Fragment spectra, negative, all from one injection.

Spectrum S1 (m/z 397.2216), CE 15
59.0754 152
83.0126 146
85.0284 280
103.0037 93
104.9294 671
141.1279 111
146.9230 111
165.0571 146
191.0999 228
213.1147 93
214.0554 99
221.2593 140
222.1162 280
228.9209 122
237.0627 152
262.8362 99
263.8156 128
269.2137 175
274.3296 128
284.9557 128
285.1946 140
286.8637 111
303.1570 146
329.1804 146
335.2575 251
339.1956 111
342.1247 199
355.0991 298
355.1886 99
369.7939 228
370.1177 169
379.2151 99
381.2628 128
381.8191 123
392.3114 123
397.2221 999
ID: Ion formula probably C21H33O7-. A better scan would help confirm this. Some main peaks are unassigned, so the spectrum may be mixed. Observed at 7.9 min.

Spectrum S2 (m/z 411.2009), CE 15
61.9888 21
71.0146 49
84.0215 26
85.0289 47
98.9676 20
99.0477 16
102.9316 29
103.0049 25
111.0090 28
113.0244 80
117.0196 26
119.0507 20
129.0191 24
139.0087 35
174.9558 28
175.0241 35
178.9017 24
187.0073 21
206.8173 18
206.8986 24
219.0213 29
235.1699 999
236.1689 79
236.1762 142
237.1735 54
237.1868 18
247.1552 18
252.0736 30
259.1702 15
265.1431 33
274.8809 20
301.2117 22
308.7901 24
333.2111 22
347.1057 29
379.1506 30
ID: Ion formula probably C21H31O8-. A better scan would help confirm this. Observed at 7.9 min.
Peaks:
- 71.0146 = C3H3O2-
- 85.0289 = C4H5O2-
- 113.0244 = C5H5O3-
- 235.1699 = C15H23O2-

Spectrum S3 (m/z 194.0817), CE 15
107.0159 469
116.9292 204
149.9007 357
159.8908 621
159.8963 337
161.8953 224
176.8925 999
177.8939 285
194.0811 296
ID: Ion formula C10H12NO3-; adduct and structure open. A better scan would help confirm this. Some main peaks are unassigned, so the spectrum may be mixed. Observed at 8.0 min.

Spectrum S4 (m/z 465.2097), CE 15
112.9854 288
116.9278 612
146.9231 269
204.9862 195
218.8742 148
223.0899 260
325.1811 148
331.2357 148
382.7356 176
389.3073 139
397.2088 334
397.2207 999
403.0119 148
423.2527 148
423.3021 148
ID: Ion formula probably C22H34NaO9-. Another ion of the same compound would help confirm this. Some main peaks are unassigned, so the spectrum may be mixed. Observed at 8.0 min.

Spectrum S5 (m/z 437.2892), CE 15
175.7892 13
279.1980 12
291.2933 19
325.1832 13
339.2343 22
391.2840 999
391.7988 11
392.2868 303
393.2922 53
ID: Ion formula C25H41O6-; adduct and structure open. Class: Steroids and steroid derivatives. A better scan would help confirm this. Observed at 8.1 min.
Peaks:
- 391.2840 = C24H39O4- (CH2O2 lost)

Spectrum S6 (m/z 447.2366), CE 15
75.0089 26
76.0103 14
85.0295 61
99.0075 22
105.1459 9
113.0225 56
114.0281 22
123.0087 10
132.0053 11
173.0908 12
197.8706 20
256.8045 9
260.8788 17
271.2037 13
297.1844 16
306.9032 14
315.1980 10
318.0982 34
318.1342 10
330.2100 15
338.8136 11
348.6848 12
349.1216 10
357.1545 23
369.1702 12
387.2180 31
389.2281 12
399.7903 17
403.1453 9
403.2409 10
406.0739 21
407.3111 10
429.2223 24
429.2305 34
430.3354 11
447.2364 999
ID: Ion formula probably C25H35O7-. Observed at 8.1 min.

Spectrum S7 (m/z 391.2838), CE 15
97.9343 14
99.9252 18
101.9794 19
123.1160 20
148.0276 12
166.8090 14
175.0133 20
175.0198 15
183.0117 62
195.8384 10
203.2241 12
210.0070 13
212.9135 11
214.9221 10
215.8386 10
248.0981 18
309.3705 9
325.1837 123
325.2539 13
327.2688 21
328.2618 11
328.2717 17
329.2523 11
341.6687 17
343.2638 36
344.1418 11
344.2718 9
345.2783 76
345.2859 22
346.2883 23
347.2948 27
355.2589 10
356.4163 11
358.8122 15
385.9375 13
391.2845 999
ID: Ion formula probably C24H39O4-. Observed at 8.2 min.

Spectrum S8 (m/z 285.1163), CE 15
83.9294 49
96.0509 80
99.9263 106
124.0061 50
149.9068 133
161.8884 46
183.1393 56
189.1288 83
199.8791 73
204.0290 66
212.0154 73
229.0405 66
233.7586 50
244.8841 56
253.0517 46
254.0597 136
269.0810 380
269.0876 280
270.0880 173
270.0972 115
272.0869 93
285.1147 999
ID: Ion formula probably C14H21O4S-. Observed at 8.3 min.

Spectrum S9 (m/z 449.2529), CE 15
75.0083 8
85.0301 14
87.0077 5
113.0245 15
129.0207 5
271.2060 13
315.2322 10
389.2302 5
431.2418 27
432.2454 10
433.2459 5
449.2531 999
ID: Ion formula probably C25H37O7-. Observed at 8.4 min.
Peaks:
- 75.0083 = C2H3O3-
- 85.0301 = C4H5O2-
- 87.0077 = C3H3O3-
- 113.0245 = C5H5O3-
- 271.2060 = C19H27O-
- 315.2322 = C21H31O2-
- 389.2302 = C23H33O5- (C2H4O2 lost)
- 431.2418 = C25H35O6- (H2O lost)
- 449.2531 = C25H37O7- precursor

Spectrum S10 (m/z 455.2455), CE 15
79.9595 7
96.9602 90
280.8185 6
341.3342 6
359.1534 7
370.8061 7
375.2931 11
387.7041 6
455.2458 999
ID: Likely formula C24H40O6S ([M-H]-, ion C24H39O6S-). Observed at 8.4 min.
Peaks:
- 96.9602 = HO4S-
- 359.1534 = C17H27O6S- (C7H12 lost)
- 375.2931 = C24H39O3- (SO3 lost)
- 455.2458 = C24H39O6S- precursor
Ranked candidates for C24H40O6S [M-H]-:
- SLCA - Sulfolithocholic acid, CC(CCC(=O)O)C1CCC2C3CCC4CC(OS(=O)(=O)O)CCC4(C)C3CCC12C: 0.27
- none of these: 0.73

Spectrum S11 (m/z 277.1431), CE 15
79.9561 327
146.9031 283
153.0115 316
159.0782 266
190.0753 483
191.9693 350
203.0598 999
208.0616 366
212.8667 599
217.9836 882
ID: Ion formula probably C16H21O4-. A better scan would help confirm this. Some main peaks are unassigned, so the spectrum may be mixed. Observed at 8.5 min.

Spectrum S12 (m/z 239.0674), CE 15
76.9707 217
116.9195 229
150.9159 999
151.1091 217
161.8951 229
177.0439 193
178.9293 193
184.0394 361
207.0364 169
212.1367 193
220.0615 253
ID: Ion formula C10H11N2O5-; adduct and structure open. A better scan would help confirm this. Some main peaks are unassigned, so the spectrum may be mixed. Observed at 8.5 min.

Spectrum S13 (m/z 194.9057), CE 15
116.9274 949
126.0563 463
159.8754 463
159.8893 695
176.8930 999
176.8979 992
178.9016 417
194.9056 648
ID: Reads as inorganic or metal-containing ion. A better scan would help confirm this. Observed at 8.5 min.

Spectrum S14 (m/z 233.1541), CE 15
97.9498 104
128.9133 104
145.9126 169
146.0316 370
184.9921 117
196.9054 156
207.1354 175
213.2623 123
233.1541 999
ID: Ion formula C15H21O2-; adduct and structure open. A better scan would help confirm this. Some main peaks are unassigned, so the spectrum may be mixed. Observed at 8.6 min.

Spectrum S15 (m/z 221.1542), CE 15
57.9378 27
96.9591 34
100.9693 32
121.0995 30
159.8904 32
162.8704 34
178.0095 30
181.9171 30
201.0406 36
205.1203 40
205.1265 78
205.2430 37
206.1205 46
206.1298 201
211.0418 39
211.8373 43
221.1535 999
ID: Likely formula C14H22O2 ([M-H]-, ion C14H21O2-). Observed at 8.6 min.

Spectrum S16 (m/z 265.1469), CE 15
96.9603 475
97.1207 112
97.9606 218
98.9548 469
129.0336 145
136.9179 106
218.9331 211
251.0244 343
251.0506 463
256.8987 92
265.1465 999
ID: Ion formula probably C12H25O4S-. A better scan would help confirm this. Some main peaks are unassigned, so the spectrum may be mixed. Observed at 8.7 min.

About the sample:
Instrument: Waters SYNAPT G2-S
